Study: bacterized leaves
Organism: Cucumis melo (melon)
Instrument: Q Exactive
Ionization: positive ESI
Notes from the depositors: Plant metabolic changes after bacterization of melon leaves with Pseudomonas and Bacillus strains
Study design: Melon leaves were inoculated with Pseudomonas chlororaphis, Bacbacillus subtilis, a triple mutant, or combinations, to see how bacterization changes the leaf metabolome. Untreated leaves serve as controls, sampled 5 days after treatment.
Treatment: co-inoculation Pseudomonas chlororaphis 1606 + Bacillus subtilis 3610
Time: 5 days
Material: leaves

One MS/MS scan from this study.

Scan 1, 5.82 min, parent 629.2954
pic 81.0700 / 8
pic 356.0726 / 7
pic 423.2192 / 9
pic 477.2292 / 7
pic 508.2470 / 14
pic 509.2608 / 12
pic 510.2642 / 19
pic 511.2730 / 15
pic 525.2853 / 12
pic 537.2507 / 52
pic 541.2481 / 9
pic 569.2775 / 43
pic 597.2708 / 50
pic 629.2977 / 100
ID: [M+H]+ of C35H40N4O7; a weak lead is COC(=O)CCC1c2nc(cc3[nH]c(cc4nc(cc5[nH]c(c2C(=O)C(=O)OC)c(C(=O)OC)c5C)C(C)C4C)c(C)c3C)C1C or something close to it.
Chance of each structure for C35H40N4O7 [M+H]+: CCc1c(C)c2[nH]c1=Cc1[nH]c(c(C(=O)OC)c1C)C(C(=O)C(=O)OC)=C1NC(=Cc3[nH]c(c(C)c3C)C=2)C(C)C1CCC(=O)O (in silico), p=12%; COC(=O)CCC1c2nc(cc3[nH]c(cc4nc(cc5[nH]c(c2C(=O)C(=O)OC)c(C(=O)OC)c5C)C(C)C4C)c(C)c3C)C1C, p=10%; CCC1c2cc3[nH]c(c(CC(=O)OC)c4nc(cc5[nH]c(cc(n2)C1C)c(C(C)=O)c5C)C(C)C4CCC(=O)O)c(C(=O)O)c3C, p=5%; CCC1c2cc3[nH]c4c(c5nc(cc6[nH]c(cc(n2)C1C)c(=C(C)O)c6C)C(C)C5CCC(=O)O)C(O)(C(=O)OC)C(O)=c4c3C, p=3%; other, p=70%
Assigned peaks: 81.0700: C6H9+; 423.2192: C27H27N4O+; 510.2642: C33H36NO4+; 537.2507: C32H33N4O4+ loss of C3H8O3; 541.2481: C33H35NO6+•; 569.2775: C33H37N4O5+ loss of C2H4O2; 597.2708: C34H37N4O6+ loss of CH4O; 629.2977: C35H41N4O7+ precursor
